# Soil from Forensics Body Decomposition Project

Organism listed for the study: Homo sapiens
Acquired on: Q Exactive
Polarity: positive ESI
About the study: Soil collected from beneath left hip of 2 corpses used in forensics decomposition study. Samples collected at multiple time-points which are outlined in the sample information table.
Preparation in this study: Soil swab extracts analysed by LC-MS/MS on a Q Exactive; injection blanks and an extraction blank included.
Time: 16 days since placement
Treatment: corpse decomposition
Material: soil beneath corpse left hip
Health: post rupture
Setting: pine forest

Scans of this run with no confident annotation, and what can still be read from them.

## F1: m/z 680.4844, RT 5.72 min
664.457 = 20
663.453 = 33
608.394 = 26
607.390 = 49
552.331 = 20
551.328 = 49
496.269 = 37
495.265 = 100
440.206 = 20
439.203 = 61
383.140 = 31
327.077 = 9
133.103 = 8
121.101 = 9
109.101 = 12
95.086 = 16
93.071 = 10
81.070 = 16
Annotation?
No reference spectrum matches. No formula scored well. Low-mass fragments fit 109.101 C8H13+, 95.086 C7H11+, 81.070 C6H9+.

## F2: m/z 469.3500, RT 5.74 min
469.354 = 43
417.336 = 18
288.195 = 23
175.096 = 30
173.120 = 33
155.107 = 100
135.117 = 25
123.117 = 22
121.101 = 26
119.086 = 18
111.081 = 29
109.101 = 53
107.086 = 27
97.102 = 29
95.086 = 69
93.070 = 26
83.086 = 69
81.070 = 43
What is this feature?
Best ion formula, uncertain: C27H49O6+. A better scan would help confirm this.
Peak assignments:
  81.070 C6H9+
  83.086 C6H11+
  93.070 C7H9+
  95.086 C7H11+
  97.102 C7H13+
  107.086 C8H11+
  109.101 C8H13+
  111.081 C7H11O+
  119.086 C9H11+
  123.117 C9H15+
  155.107 C9H15O2+
  175.096 C8H15O4+
  469.354 C27H49O6+ (precursor)

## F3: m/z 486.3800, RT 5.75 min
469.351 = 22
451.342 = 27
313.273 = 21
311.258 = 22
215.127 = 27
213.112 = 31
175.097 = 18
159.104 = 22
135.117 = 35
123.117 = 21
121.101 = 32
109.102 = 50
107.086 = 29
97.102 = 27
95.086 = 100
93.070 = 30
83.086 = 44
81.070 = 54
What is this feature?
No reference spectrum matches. Ranked ion formulas (unconfirmed): C27H52NO6+ (87% of fragment height). Low-mass fragments fit 123.117 C9H15+, 109.102 C8H13+, 107.086 C8H11+, 97.102 C7H13+, 95.086 C7H11+, 93.070 C7H9+, 83.086 C6H11+, 81.070 C6H9+.

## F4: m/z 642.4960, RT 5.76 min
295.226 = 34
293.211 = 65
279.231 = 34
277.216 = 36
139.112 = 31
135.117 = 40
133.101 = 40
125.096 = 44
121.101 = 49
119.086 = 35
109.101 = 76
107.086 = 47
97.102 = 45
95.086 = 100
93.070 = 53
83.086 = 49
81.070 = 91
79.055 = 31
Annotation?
Best ion formula, uncertain: C36H68NO8+. A better scan would help confirm this.
Peak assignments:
  79.055 C6H7+
  81.070 C6H9+
  83.086 C6H11+
  93.070 C7H9+
  95.086 C7H11+
  97.102 C7H13+
  107.086 C8H11+
  109.101 C8H13+
  119.086 C9H11+
  125.096 C8H13O+
  139.112 C9H15O+
  277.216 C18H29O2+
  279.231 C18H31O2+
  293.211 C18H29O3+
  295.226 C18H31O3+

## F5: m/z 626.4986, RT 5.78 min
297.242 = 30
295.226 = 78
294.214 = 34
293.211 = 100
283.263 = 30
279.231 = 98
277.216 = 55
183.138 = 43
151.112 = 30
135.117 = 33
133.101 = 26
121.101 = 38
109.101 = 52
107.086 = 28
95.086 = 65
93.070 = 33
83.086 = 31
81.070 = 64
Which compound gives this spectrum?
Likely formula C36H64O7 ([M+NH4]+, ion C36H68NO7+). Likely class: Fatty Acyls.
Peak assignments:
  81.070 C6H9+
  83.086 C6H11+
  93.070 C7H9+
  95.086 C7H11+
  107.086 C8H11+
  109.101 C8H13+
  151.112 C10H15O+
  183.138 C11H19O2+
  277.216 C18H29O2+
  279.231 C18H31O2+
  283.263 C18H35O2+
  293.211 C18H29O3+
  295.226 C18H31O3+
  297.242 C18H33O3+

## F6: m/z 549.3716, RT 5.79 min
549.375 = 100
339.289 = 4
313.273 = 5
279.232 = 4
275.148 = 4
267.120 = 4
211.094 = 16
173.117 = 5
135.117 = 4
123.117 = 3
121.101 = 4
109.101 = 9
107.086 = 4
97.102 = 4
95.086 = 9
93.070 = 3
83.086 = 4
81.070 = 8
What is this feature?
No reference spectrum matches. No formula scored well. Low-mass fragments fit 173.117 C9H17O3+, 123.117 C9H15+, 109.101 C8H13+, 107.086 C8H11+, 97.102 C7H13+, 95.086 C7H11+, 93.070 C7H9+, 83.086 C6H11+, 81.070 C6H9+.

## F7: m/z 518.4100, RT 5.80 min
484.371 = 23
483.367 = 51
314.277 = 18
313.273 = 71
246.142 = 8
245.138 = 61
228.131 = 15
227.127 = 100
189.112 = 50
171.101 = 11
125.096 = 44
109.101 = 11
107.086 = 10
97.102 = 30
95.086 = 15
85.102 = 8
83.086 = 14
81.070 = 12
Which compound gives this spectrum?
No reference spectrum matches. No formula scored well. Low-mass fragments fit 171.101 C9H15O3+, 125.096 C8H13O+, 109.101 C8H13+, 107.086 C8H11+, 97.102 C7H13+, 95.086 C7H11+, 85.102 C6H13+, 83.086 C6H11+, 81.070 C6H9+.

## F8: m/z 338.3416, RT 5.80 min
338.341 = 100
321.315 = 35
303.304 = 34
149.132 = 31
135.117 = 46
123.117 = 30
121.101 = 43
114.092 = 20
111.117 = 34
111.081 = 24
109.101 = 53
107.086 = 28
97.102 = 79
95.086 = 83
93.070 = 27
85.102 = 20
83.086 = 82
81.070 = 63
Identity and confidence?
Likely formula C22H43NO ([M+H]+, ion C22H44NO+). Likely class: Fatty Acyls.
Peak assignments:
  81.070 C6H9+
  83.086 C6H11+
  85.102 C6H13+
  93.070 C7H9+
  95.086 C7H11+
  97.102 C7H13+
  107.086 C8H11+
  109.101 C8H13+
  111.081 C7H11O+
  111.117 C8H15+
  114.092 C6H12NO+
  123.117 C9H15+
  149.132 C11H17+
  303.304 C22H39+ (loss of H2O + NH3)
  321.315 C22H41O+ (loss of NH3)
  338.341 C22H44NO+ (precursor)

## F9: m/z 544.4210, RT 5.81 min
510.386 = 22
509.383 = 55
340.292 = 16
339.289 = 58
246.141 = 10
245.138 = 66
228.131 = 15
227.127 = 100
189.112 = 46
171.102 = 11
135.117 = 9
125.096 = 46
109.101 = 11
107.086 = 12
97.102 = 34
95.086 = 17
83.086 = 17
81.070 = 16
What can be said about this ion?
Best ion formula, uncertain: C30H58NO7+.
Peak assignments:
  81.070 C6H9+
  83.086 C6H11+
  95.086 C7H11+
  97.102 C7H13+
  107.086 C8H11+
  109.101 C8H13+
  125.096 C8H13O+
  171.102 C9H15O3+
  189.112 C9H17O4+
  227.127 C12H19O4+
  245.138 C12H21O5+
  339.289 C21H39O3+
  509.383 C30H53O6+ (loss of H2O + NH3)

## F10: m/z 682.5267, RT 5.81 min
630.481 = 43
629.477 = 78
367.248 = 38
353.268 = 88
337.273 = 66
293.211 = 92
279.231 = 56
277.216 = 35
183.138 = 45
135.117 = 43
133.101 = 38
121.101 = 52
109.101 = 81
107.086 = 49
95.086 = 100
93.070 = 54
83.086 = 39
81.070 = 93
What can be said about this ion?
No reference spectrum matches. Ranked ion formulas (unconfirmed): C39H72NO8+ (96% of fragment height). Low-mass fragments fit 109.101 C8H13+, 107.086 C8H11+, 95.086 C7H11+, 93.070 C7H9+, 83.086 C6H11+, 81.070 C6H9+.

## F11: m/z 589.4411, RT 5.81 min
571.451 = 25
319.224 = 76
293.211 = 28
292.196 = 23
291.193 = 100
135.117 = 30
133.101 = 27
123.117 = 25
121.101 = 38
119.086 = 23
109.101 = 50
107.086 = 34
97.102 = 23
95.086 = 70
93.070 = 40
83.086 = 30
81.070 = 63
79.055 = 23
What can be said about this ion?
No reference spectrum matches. Ranked ion formulas (unconfirmed): C31H61N2O8+ (88% of fragment height). If C31H61N2O8+: fragments: 319.224 C15H31N2O5+, 293.211 C18H29O3+, 291.193 C13H27N2O5+, 123.117 C9H15+, 119.086 C9H11+, 109.101 C8H13+, 107.086 C8H11+, 97.102 C7H13+, 95.086 C7H11+, 93.070 C7H9+, 83.086 C6H11+, 81.070 C6H9+, 79.055 C6H7+.

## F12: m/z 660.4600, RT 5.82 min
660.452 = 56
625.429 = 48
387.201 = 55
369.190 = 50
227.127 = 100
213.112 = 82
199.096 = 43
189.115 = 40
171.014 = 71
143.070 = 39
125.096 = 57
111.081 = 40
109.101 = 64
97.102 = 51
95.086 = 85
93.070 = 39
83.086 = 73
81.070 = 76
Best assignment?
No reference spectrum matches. Ranked ion formulas (unconfirmed): C35H67NO8P+ (95% of fragment height). Top candidate: [M+H]+ of C35H66NO8P. If C35H67NO8P+: fragment formulas: 227.127 C12H19O4+, 213.112 C11H17O4+, 199.096 C10H15O4+, 143.070 C7H11O3+, 125.096 C8H13O+, 111.081 C7H11O+, 109.101 C8H13+, 97.102 C7H13+, 95.086 C7H11+, 93.070 C7H9+, 83.086 C6H11+, 81.070 C6H9+.

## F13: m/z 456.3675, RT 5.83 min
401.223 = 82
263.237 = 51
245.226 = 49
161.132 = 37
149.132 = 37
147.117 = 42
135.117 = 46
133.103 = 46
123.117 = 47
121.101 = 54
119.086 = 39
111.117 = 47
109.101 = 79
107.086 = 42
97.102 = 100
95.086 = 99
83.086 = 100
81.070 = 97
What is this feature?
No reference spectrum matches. Ranked ion formulas (unconfirmed): C26H50NO5+ (89% of fragment height). If C26H50NO5+: peaks explained: 263.237 C18H31O+, 245.226 C18H29+, 161.132 C12H17+, 149.132 C11H17+, 147.117 C11H15+, 123.117 C9H15+, 119.086 C9H11+, 111.117 C8H15+, 109.101 C8H13+, 107.086 C8H11+, 97.102 C7H13+, 95.086 C7H11+, 83.086 C6H11+, 81.070 C6H9+.

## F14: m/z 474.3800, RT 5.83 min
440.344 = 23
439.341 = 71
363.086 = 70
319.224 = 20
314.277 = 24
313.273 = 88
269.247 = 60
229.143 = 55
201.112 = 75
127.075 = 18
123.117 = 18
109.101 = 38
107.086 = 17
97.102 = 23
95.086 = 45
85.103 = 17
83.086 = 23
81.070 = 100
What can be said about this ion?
Best ion formula, uncertain: C26H52NO6+.
Peak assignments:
  81.070 C6H9+
  83.086 C6H11+
  95.086 C7H11+
  97.102 C7H13+
  107.086 C8H11+
  109.101 C8H13+
  123.117 C9H15+
  127.075 C7H11O2+
  201.112 C10H17O4+
  229.143 C12H21O4+
  269.247 C17H33O2+
  313.273 C19H37O3+
  439.341 C26H47O5+ (loss of H2O + NH3)

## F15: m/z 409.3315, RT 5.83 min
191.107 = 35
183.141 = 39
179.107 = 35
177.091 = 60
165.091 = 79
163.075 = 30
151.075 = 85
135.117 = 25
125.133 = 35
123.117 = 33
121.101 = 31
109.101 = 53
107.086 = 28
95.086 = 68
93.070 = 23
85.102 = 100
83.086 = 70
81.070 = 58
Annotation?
Likely formula C25H44O4 ([M+H]+, ion C25H45O4+).
Peak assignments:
  81.070 C6H9+
  83.086 C6H11+
  85.102 C6H13+
  93.070 C7H9+
  95.086 C7H11+
  107.086 C8H11+
  109.101 C8H13+
  123.117 C9H15+
  125.133 C9H17+
  151.075 C9H11O2+
  163.075 C10H11O2+
  165.091 C10H13O2+
  177.091 C11H13O2+
  179.107 C11H15O2+
  191.107 C12H15O2+
